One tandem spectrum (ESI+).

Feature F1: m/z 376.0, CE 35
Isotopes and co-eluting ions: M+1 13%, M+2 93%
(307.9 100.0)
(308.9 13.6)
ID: Ion formula probably C15H17Cl3N3O2+. A better scan would help confirm this. It comes off at 43.5 min.

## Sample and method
Organism listed for the study: Lotus japonicus
Mass spectrometer: LTQ-FT (Thermo Fisher Scientific)
This injection: organism: Lotus japonicus; tissue: stem; ecotype: MG-20
Title: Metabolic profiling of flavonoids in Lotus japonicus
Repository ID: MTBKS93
